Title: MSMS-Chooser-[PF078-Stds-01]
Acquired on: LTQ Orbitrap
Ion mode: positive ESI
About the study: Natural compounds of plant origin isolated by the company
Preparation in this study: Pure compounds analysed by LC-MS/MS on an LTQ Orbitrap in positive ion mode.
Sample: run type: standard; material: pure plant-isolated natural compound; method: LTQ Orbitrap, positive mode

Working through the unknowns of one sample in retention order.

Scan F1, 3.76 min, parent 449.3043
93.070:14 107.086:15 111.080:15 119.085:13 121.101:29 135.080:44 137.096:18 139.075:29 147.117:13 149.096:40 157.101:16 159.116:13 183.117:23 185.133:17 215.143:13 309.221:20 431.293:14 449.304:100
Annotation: Tentative composition C30H41O3+.
Fragment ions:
- 93.070 = C7H9+
- 107.086 = C8H11+
- 111.080 = C7H11O+
- 119.085 = C9H11+
- 121.101 = C9H13+
- 135.080 = C9H11O+
- 137.096 = C9H13O+
- 139.075 = C8H11O2+
- 147.117 = C11H15+
- 149.096 = C10H13O+
- 157.101 = C12H13+
- 159.116 = C12H15+
- 183.117 = C14H15+
- 185.133 = C14H17+
- 215.143 = C15H19O+
- 309.221 = C22H29O+
- 431.293 = C30H39O2+ (H2O lost)
- 449.304 = precursor

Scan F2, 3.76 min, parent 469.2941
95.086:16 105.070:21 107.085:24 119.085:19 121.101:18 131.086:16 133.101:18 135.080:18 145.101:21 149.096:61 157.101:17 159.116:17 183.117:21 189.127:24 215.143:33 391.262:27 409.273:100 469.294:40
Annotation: Ion C29H41O5+, likely [M+H]+ of C29H40O5; structure open.
Fragment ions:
- 95.086 = C7H11+
- 105.070 = C8H9+
- 107.085 = C8H11+
- 119.085 = C9H11+
- 121.101 = C9H13+
- 131.086 = C10H11+
- 133.101 = C10H13+
- 135.080 = C9H11O+
- 145.101 = C11H13+
- 149.096 = C10H13O+
- 157.101 = C12H13+
- 159.116 = C12H15+
- 183.117 = C14H15+
- 189.127 = C13H17O+
- 215.143 = C15H19O+
- 391.262 = C27H35O2+ (C2H6O3 lost)
- 409.273 = C27H37O3+ (C2H4O2 lost)
- 469.294 = precursor

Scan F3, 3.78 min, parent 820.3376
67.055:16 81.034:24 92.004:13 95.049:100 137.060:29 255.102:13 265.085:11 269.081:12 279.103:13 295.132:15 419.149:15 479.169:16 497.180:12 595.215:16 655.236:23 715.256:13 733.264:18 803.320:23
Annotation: Low-mass fragments fit 81.034 C5H5O+, 67.055 C5H7+.

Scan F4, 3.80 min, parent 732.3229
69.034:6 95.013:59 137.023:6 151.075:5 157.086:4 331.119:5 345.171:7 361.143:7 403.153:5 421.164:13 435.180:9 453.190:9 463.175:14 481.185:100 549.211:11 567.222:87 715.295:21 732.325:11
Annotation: Ion C37H50NO14+, likely [M+NH4]+ of C37H46O14; structure open.
Ranked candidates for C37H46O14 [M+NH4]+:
- C=C1C(C2(C)C(OC(C)=O)CC(=O)OCC3(C)OC(=O)CC32)C(OC=O)C(OC(=O)C(OC(C)=O)C(C)CC)C2(C)C(c3ccoc3)CC3OC132, p=0.19
- not listed, p=0.81
Fragment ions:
- 69.034 = C4H5O+
- 95.013 = C5H3O2+
- 137.023 = C7H5O3+
- 151.075 = C9H11O2+
- 157.086 = C8H13O3+
- 331.119 = C18H19O6+
- 345.171 = C20H25O5+
- 361.143 = C23H21O4+
- 403.153 = C25H23O5+
- 421.164 = C25H25O6+
- 435.180 = C26H27O6+
- 453.190 = C26H29O7+
- 463.175 = C27H27O7+
- 481.185 = C27H29O8+
- 567.222 = C31H35O10+
- 715.295 = C37H47O14+ (NH3 lost)
- 732.325 = precursor

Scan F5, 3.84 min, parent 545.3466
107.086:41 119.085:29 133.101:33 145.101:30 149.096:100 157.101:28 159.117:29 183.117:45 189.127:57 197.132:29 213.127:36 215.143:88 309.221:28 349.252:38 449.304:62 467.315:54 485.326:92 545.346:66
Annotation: Ion C32H49O7+, likely [M+H]+ of C32H48O7; structure open.
Fragment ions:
- 107.086 = C8H11+
- 119.085 = C9H11+
- 133.101 = C10H13+
- 145.101 = C11H13+
- 149.096 = C10H13O+
- 157.101 = C12H13+
- 159.117 = C12H15+
- 183.117 = C14H15+
- 189.127 = C13H17O+
- 197.132 = C15H17+
- 213.127 = C15H17O+
- 215.143 = C15H19O+
- 309.221 = C22H29O+
- 349.252 = C25H33O+
- 449.304 = C30H41O3+ (C2H8O4 lost)
- 467.315 = C30H43O4+ (C2H6O3 lost)
- 485.326 = C30H45O5+ (C2H4O2 lost)
- 545.346 = precursor

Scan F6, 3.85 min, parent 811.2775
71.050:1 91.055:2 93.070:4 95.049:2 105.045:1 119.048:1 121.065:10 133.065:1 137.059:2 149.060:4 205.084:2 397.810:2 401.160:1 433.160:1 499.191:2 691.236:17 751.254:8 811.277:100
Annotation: Ion C39H48NaO17+, likely [M+Na]+ of C39H48O17; structure open. Another ion of the same compound would help confirm this.
Fragment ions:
- 71.050 = C4H7O+
- 91.055 = C7H7+
- 93.070 = C7H9+
- 95.049 = C6H7O+
- 119.048 = C8H7O+
- 121.065 = C8H9O+
- 133.065 = C9H9O+
- 137.059 = C8H9O2+
- 149.060 = C9H9O2+
- 205.084 = C10H14NaO3+
- 401.160 = C22H25O7+
- 499.191 = C25H32NaO9+
- 751.254 = C37H44NaO15+ (C2H4O2 lost)
- 811.277 = precursor

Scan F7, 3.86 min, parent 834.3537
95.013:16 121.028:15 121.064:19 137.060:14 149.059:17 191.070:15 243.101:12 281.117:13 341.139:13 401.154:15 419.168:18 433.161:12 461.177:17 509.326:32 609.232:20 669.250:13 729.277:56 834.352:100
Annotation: Low-mass fragments fit 95.013 C5H3O2+.

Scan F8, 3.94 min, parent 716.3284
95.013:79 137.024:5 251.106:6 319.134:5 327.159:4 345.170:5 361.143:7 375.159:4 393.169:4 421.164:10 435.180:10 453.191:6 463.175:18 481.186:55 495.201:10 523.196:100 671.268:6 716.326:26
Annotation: Tentatively COC(=O)CC1C2(C)CC34OC5(C)OC67C(CC(=O)OC6C3(OC(=O)C(C)C)C2OC(=O)C(C)C)C(C)(C(=O)c2ccoc2)CCC7(O5)C14C or a related isomer (C37H46O13, [M+NH4]+). Likely class: Prenol lipids.
Ranked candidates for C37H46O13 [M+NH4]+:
- COC(=O)CC1C2(C)CC34OC5(C)OC67C(CC(=O)OC6C3(OC(=O)C(C)C)C2OC(=O)C(C)C)C(C)(C(=O)c2ccoc2)CCC7(O5)C14C, p=0.18
- COC(=O)CC12C(C)C34CCC(C)(C(=O)c5ccoc5)C5CC(=O)OC6C53OC(C)(O4)OC13CC2(C)C(OC(=O)C(C)C)C63OC(=O)C(C)C, p=0.11
- not listed, p=0.71
Fragment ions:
- 95.013 = C5H3O2+
- 137.024 = C7H5O3+
- 251.106 = C17H15O2+
- 319.134 = C21H19O3+
- 345.170 = C20H25O5+
- 361.143 = C23H21O4+
- 375.159 = C24H23O4+
- 421.164 = C25H25O6+
- 435.180 = C26H27O6+
- 453.191 = C26H29O7+
- 463.175 = C27H27O7+
- 481.186 = C27H29O8+
- 495.201 = C28H31O8+
- 523.196 = C29H31O9+
- 671.268 = C35H43O13+ (C2H7N lost)
- 716.326 = precursor
